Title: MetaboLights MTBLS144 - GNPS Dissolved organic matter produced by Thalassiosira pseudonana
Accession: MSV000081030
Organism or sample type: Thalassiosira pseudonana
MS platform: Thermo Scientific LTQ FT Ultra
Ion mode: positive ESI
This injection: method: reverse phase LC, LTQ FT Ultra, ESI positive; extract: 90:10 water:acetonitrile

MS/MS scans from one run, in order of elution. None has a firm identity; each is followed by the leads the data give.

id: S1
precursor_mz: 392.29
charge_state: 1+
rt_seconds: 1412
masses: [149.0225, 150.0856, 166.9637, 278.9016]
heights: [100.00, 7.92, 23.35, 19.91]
Reads as siloxane background ion. A better scan would help confirm this.

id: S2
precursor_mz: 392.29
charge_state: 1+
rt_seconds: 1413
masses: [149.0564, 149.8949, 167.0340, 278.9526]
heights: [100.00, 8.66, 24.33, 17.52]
Reads as siloxane background ion. A better scan would help confirm this.

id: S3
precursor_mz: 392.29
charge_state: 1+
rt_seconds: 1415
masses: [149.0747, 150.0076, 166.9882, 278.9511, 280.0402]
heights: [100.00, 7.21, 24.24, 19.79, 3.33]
Reads as siloxane background ion. A better scan would help confirm this.

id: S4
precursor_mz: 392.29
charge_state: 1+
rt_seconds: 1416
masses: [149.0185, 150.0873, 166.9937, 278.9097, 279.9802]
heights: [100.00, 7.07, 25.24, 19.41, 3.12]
Reads as siloxane background ion. A better scan would help confirm this.

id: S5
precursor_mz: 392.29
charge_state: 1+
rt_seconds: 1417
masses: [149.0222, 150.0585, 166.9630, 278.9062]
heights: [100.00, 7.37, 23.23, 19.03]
Reads as siloxane background ion. A better scan would help confirm this.

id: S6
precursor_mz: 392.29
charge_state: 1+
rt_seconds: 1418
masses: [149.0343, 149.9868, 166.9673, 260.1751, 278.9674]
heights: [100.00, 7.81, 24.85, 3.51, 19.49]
Reads as siloxane background ion. A better scan would help confirm this.

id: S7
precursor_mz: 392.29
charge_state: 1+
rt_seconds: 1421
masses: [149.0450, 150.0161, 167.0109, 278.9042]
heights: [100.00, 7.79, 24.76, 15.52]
Reads as siloxane background ion.

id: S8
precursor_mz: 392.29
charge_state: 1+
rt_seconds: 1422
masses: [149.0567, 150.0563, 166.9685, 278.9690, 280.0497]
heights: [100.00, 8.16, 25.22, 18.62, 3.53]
Reads as siloxane background ion. A better scan would help confirm this.

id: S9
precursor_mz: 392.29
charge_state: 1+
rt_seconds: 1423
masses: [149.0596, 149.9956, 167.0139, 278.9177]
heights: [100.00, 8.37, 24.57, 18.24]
Reads as siloxane background ion. A better scan would help confirm this.

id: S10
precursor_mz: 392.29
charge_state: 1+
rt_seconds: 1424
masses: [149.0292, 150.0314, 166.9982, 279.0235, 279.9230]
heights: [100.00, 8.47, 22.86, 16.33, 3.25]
Reads as siloxane background ion. A better scan would help confirm this.

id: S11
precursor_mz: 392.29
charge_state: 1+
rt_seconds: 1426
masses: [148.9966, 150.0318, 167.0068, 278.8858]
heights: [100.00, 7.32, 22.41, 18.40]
Reads as siloxane background ion. A better scan would help confirm this.

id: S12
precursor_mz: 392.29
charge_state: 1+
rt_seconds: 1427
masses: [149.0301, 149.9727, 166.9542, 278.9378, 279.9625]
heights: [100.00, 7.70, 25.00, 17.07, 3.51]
Reads as siloxane background ion. A better scan would help confirm this.

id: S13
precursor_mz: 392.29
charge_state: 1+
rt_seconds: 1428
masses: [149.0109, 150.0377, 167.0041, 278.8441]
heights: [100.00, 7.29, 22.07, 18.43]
Reads as siloxane background ion. A better scan would help confirm this.

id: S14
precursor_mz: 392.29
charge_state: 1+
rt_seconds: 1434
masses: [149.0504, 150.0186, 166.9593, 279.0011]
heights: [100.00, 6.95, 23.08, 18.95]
Reads as siloxane background ion. A better scan would help confirm this.

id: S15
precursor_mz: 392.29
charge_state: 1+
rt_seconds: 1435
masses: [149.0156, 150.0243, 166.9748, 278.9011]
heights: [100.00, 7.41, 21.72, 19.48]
Reads as siloxane background ion. A better scan would help confirm this.
